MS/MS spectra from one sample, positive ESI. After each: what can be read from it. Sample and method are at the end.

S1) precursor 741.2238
- [71.050, 6] (C4H7O+)
- [85.029, 10] (C4H5O2+)
- [129.055, 5] (C6H9O3+)
- [145.050, 2]
- [147.065, 1]
- [287.055, 100] (C15H11O6+)
- [433.113, 20] (C21H21O10+)
-> Tentatively CC1OC(Oc2c(-c3ccc(O)cc3)oc3cc(OC4OC(CO)C(O)C(O)C4OC4OC(C)C(O)C(O)C4O)cc(O)c3c2=O)C(O)C(O)C1O or a related isomer (C33H40O19, [M+H]+). Likely class: Flavonoids. tR 4.0 min.
Ranked candidates for C33H40O19 [M+H]+: 16% Kaempferol-3-Glucoside-2''-Rhamnoside-7-Rhamnoside, CC1OC(Oc2cc(O)c3c(=O)c(OC4OC(CO)C(O)C(O)C4OC4OC(C)C(O)C(O)C4O)c(-c4ccc(O)cc4)oc3c2)C(O)C(O)C1O; 10% CC1OC(Oc2cc(O)c3c(=O)c(OC4OC(C)C(O)C(O)C4OC4OC(CO)C(O)C(O)C4O)c(-c4ccc(O)cc4)oc3c2)C(O)C(O)C1O; 9% CC1OC(Oc2c(-c3ccc(O)cc3)oc3cc(OC4OC(CO)C(O)C(O)C4OC4OC(C)C(O)C(O)C4O)cc(O)c3c2=O)C(O)C(O)C1O; 8% CC1OC(Oc2cc(O)c3c(=O)c(OC4OC(C)C(OC5OC(CO)C(O)C(O)C5O)C(O)C4O)c(-c4ccc(O)cc4)oc3c2)C(O)C(O)C1O; 57% something else

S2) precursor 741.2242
- [71.050, 7] (C4H7O+)
- [85.029, 11] (C4H5O2+)
- [110.067, 1]
- [129.055, 5] (C6H9O3+)
- [147.065, 1]
- [287.055, 100] (C15H11O6+)
- [397.393, 1]
- [433.113, 23] (C21H21O10+)
- [615.967, 1]
-> Tentatively CC1OC(Oc2c(-c3ccc(O)cc3)oc3cc(OC4OC(CO)C(O)C(O)C4OC4OC(C)C(O)C(O)C4O)cc(O)c3c2=O)C(O)C(O)C1O or a related isomer (C33H40O19, [M+H]+). Likely class: Flavonoids. tR 4.0 min.
Ranked candidates for C33H40O19 [M+H]+: 16% Kaempferol-3-Glucoside-2''-Rhamnoside-7-Rhamnoside, CC1OC(Oc2cc(O)c3c(=O)c(OC4OC(CO)C(O)C(O)C4OC4OC(C)C(O)C(O)C4O)c(-c4ccc(O)cc4)oc3c2)C(O)C(O)C1O; 10% CC1OC(Oc2cc(O)c3c(=O)c(OC4OC(C)C(O)C(O)C4OC4OC(CO)C(O)C(O)C4O)c(-c4ccc(O)cc4)oc3c2)C(O)C(O)C1O; 9% CC1OC(Oc2c(-c3ccc(O)cc3)oc3cc(OC4OC(CO)C(O)C(O)C4OC4OC(C)C(O)C(O)C4O)cc(O)c3c2=O)C(O)C(O)C1O; 8% CC1OC(Oc2cc(O)c3c(=O)c(OC4OC(C)C(OC5OC(CO)C(O)C(O)C5O)C(O)C4O)c(-c4ccc(O)cc4)oc3c2)C(O)C(O)C1O; 57% something else

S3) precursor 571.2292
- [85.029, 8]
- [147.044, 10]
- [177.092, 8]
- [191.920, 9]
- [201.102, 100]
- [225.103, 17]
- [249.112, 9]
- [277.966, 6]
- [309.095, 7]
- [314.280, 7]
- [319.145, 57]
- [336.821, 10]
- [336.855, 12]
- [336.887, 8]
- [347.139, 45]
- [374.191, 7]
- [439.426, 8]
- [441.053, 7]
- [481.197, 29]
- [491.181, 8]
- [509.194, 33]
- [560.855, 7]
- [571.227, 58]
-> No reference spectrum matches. Tentative formulas, best first: C29H35N2O10+ (score 0.13, explains 74%). By mass alone: 85.029 C4H5O2+. tR 4.1 min.

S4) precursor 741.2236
- [71.050, 6] (C4H7O+)
- [85.029, 11] (C4H5O2+)
- [129.055, 5] (C6H9O3+)
- [147.065, 1]
- [287.055, 100] (C15H11O6+)
- [433.113, 23] (C21H21O10+)
-> Tentatively CC1OC(Oc2c(-c3ccc(O)cc3)oc3cc(OC4OC(CO)C(O)C(O)C4OC4OC(C)C(O)C(O)C4O)cc(O)c3c2=O)C(O)C(O)C1O or a related isomer (C33H40O19, [M+H]+). Likely class: Flavonoids. tR 4.1 min.
Ranked candidates for C33H40O19 [M+H]+: 16% Kaempferol-3-Glucoside-2''-Rhamnoside-7-Rhamnoside, CC1OC(Oc2cc(O)c3c(=O)c(OC4OC(CO)C(O)C(O)C4OC4OC(C)C(O)C(O)C4O)c(-c4ccc(O)cc4)oc3c2)C(O)C(O)C1O; 10% CC1OC(Oc2cc(O)c3c(=O)c(OC4OC(C)C(O)C(O)C4OC4OC(CO)C(O)C(O)C4O)c(-c4ccc(O)cc4)oc3c2)C(O)C(O)C1O; 9% CC1OC(Oc2c(-c3ccc(O)cc3)oc3cc(OC4OC(CO)C(O)C(O)C4OC4OC(C)C(O)C(O)C4O)cc(O)c3c2=O)C(O)C(O)C1O; 8% CC1OC(Oc2cc(O)c3c(=O)c(OC4OC(C)C(OC5OC(CO)C(O)C(O)C5O)C(O)C4O)c(-c4ccc(O)cc4)oc3c2)C(O)C(O)C1O; 57% something else

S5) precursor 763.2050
- [85.029, 1]
- [233.997, 1]
- [299.974, 1]
- [309.037, 4] (C15H10NaO6+)
- [331.100, 30] (C12H20NaO9+)
- [433.112, 1]
- [442.136, 1]
- [471.090, 2]
- [617.148, 100] (C27H30NaO15+ (loss of C6H10O4))
- [717.716, 1]
- [740.827, 1]
- [763.205, 59] (C33H40NaO19+ (precursor))
-> Tentatively CC1OC(Oc2c(-c3ccc(O)cc3)oc3cc(OC4OC(CO)C(O)C(O)C4OC4OC(C)C(O)C(O)C4O)cc(O)c3c2=O)C(O)C(O)C1O or a related isomer (C33H40O19, [M+Na]+). Likely class: Flavonoids. tR 4.1 min.
Ranked candidates for C33H40O19 [M+Na]+: 29% CC1OC(Oc2c(-c3ccc(O)cc3)oc3cc(OC4OC(CO)C(O)C(O)C4OC4OC(C)C(O)C(O)C4O)cc(O)c3c2=O)C(O)C(O)C1O; 23% Kaempferol-3-Glucoside-2''-Rhamnoside-7-Rhamnoside, CC1OC(Oc2cc(O)c3c(=O)c(OC4OC(CO)C(O)C(O)C4OC4OC(C)C(O)C(O)C4O)c(-c4ccc(O)cc4)oc3c2)C(O)C(O)C1O; 19% Kaempferol-3-O-robinoside-7-O-rhamnoside, CC1OC(OCC2OC(Oc3c(-c4ccc(O)cc4)oc4cc(OC5OC(C)C(O)C(O)C5O)cc(O)c4c3=O)C(O)C(O)C2O)C(O)C(O)C1O; 29% something else

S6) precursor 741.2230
- [71.050, 6] (C4H7O+)
- [85.029, 10] (C4H5O2+)
- [129.055, 4] (C6H9O3+)
- [147.065, 1]
- [287.055, 100] (C15H11O6+)
- [433.113, 22] (C21H21O10+)
-> Tentatively CC1OC(Oc2c(-c3ccc(O)cc3)oc3cc(OC4OC(CO)C(O)C(O)C4OC4OC(C)C(O)C(O)C4O)cc(O)c3c2=O)C(O)C(O)C1O or a related isomer (C33H40O19, [M+H]+). tR 4.1 min.
Ranked candidates for C33H40O19 [M+H]+: 16% Kaempferol-3-Glucoside-2''-Rhamnoside-7-Rhamnoside, CC1OC(Oc2cc(O)c3c(=O)c(OC4OC(CO)C(O)C(O)C4OC4OC(C)C(O)C(O)C4O)c(-c4ccc(O)cc4)oc3c2)C(O)C(O)C1O; 10% CC1OC(Oc2cc(O)c3c(=O)c(OC4OC(C)C(O)C(O)C4OC4OC(CO)C(O)C(O)C4O)c(-c4ccc(O)cc4)oc3c2)C(O)C(O)C1O; 9% CC1OC(Oc2c(-c3ccc(O)cc3)oc3cc(OC4OC(CO)C(O)C(O)C4OC4OC(C)C(O)C(O)C4O)cc(O)c3c2=O)C(O)C(O)C1O; 8% CC1OC(Oc2cc(O)c3c(=O)c(OC4OC(C)C(OC5OC(CO)C(O)C(O)C5O)C(O)C4O)c(-c4ccc(O)cc4)oc3c2)C(O)C(O)C1O; 57% something else

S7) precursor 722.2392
- [70.066, 29] (C4H8N+)
- [112.087, 10] (C5H10N3+)
- [201.103, 5] (C12H13N2O+)
- [231.863, 3]
- [380.076, 6] (C20H14NO7+)
- [397.102, 7]
- [414.075, 6]
- [414.129, 100] (C20H20N3O7+)
- [541.887, 4]
- [576.182, 10] (C26H30N3O12+ (loss of C6H10O4))
- [722.238, 66] (C32H40N3O16+ (precursor))
-> C32H40N3O16+; most likely C32H39N3O16 as [M+H]+. No structure assigned. Likely class: Flavonoids. tR 4.1 min.

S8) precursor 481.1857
- [136.062, 2]
- [137.060, 100] (C8H9O2+)
- [149.060, 1]
- [151.076, 1]
- [153.018, 1]
- [153.055, 2]
- [161.059, 3]
- [167.070, 4] (C9H11O3+)
- [179.070, 2]
- [200.094, 2]
- [201.103, 2]
- [221.059, 1]
- [237.092, 2]
- [253.088, 1]
- [265.086, 12] (C17H13O3+)
- [271.096, 5] (C16H15O4+)
- [277.085, 1]
- [283.097, 2]
- [285.112, 16] (C17H17O4+ (loss of C10H12O4))
- [297.112, 29] (C18H17O4+ (loss of C9H12O4))
- [301.106, 1]
- [309.113, 3]
- [315.123, 23] (C18H19O5+ (loss of C9H10O3))
- [319.046, 1]
- [319.081, 4] (C16H15O7+ (loss of C11H14O))
- [327.121, 1]
- [339.122, 1]
- [359.892, 1]
- [451.177, 1]
- [463.226, 2]
- [481.185, 3] (C27H29O8+ (precursor))
-> Ion formula probably C27H29O8+. tR 4.2 min.

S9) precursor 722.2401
- [58.049, 5]
- [70.066, 16] (C4H8N+)
- [111.139, 6]
- [112.087, 9] (C5H10N3+)
- [137.940, 5]
- [176.917, 5]
- [339.400, 5]
- [414.129, 100] (C20H20N3O7+)
- [558.918, 7]
- [576.187, 9] (C31H30NO10+ (loss of CH10N2O6))
- [722.238, 60] (C32H40N3O16+ (precursor))
-> C32H40N3O16+; most likely C32H39N3O16 as [M+H]+. No structure assigned. tR 4.2 min.

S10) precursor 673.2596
- [54.901, 3]
- [70.066, 10] (C4H8N+)
- [99.873, 4]
- [147.044, 17] (C9H7O2+)
- [176.108, 10] (C11H14NO+)
- [201.102, 100] (C12H13N2O+)
- [218.081, 8] (C12H12NO3+)
- [225.103, 12] (C14H13N2O+)
- [250.086, 5] (C16H12NO2+)
- [291.085, 8] (C15H15O6+)
- [309.094, 4] (C10H17N2O9+)
- [319.145, 57] (C20H19N2O2+)
- [338.388, 4]
- [347.139, 63] (C21H19N2O3+)
- [481.199, 10]
- [491.189, 8]
- [509.192, 56] (C27H29N2O8+ (loss of C6H12O5))
- [527.203, 21] (C27H31N2O9+ (loss of C6H10O4))
- [641.234, 76] (C32H37N2O12+ (loss of CH4O))
- [673.261, 25] (C33H41N2O13+ (precursor))
-> Ion formula probably C33H41N2O13+. This scan alone may not settle the call. tR 4.2 min.

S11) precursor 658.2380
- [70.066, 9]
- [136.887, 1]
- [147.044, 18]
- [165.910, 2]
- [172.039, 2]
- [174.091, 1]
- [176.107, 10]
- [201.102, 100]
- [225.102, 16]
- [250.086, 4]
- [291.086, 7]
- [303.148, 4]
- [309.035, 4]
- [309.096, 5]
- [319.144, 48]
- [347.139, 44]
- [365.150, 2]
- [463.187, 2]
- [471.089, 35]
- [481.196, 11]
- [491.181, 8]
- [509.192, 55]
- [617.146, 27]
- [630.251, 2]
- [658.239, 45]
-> Ion formula probably C29H40NO16+. This scan alone may not settle the call. tR 4.2 min.

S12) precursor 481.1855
- [137.060, 100] (C8H9O2+)
- [161.059, 3]
- [163.076, 2]
- [167.071, 3]
- [181.050, 1]
- [217.098, 1]
- [253.086, 1]
- [265.060, 3]
- [265.086, 11] (C17H13O3+)
- [267.103, 1]
- [271.096, 4]
- [277.087, 1]
- [283.096, 2]
- [285.112, 16] (C17H17O4+ (loss of C10H12O4))
- [297.112, 30] (C18H17O4+ (loss of C9H12O4))
- [309.112, 3]
- [315.123, 21] (C18H19O5+ (loss of C9H10O3))
- [319.081, 2]
-> Ion formula probably C27H29O8+. tR 4.2 min.

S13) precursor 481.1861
- [136.062, 1]
- [137.060, 100] (C8H9O2+)
- [147.044, 1]
- [151.075, 2]
- [161.060, 3]
- [167.070, 2]
- [179.070, 1]
- [201.102, 1]
- [237.091, 1]
- [253.086, 1]
- [265.086, 12] (C17H13O3+)
- [267.101, 1]
- [271.097, 4] (C16H15O4+)
- [277.086, 1]
- [283.097, 2]
- [285.112, 16] (C17H17O4+ (loss of C10H12O4))
- [297.112, 31] (C18H17O4+ (loss of C9H12O4))
- [309.112, 3]
- [315.123, 24] (C18H19O5+ (loss of C9H10O3))
- [319.044, 5] (C15H11O8+ (loss of C12H18))
- [433.164, 1]
-> Ion formula probably C27H29O8+. tR 4.2 min.

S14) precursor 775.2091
- [71.050, 8] (C4H7O+)
- [85.029, 12] (C4H5O2+)
- [123.043, 2]
- [129.055, 4]
- [165.055, 4] (C9H9O3+)
- [303.049, 37] (C15H11O7+)
- [305.054, 3]
- [373.053, 2]
- [449.087, 4] (C24H17O9+)
- [467.097, 100] (C24H19O10+)
-> C36H39O19+; most likely C36H38O19 as [M+H]+. No structure assigned. tR 4.2 min.

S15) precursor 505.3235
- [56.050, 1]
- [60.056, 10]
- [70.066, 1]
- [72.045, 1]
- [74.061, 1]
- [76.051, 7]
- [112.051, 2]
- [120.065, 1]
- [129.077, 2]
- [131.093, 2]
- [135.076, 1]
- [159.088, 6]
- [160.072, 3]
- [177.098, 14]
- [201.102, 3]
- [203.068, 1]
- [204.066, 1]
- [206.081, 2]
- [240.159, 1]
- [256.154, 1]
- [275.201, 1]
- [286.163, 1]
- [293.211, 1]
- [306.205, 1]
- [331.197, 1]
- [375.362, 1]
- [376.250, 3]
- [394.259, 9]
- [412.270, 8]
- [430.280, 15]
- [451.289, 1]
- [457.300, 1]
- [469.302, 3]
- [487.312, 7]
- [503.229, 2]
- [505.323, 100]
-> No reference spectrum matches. Tentative formulas, best first: C23H45N4O8+ (score 0.18, explains 97%). Neutral losses: H2O to 487.312, 2 H2O to 469.302. By mass alone: 120.065 C4H10NO3+, 74.061 C3H8NO+, 72.045 C3H6NO+, 56.050 C3H6N+. tR 4.2 min.

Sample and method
Source: Indigofera suffruticosa
Acquired on: Orbitrap Fusion
Study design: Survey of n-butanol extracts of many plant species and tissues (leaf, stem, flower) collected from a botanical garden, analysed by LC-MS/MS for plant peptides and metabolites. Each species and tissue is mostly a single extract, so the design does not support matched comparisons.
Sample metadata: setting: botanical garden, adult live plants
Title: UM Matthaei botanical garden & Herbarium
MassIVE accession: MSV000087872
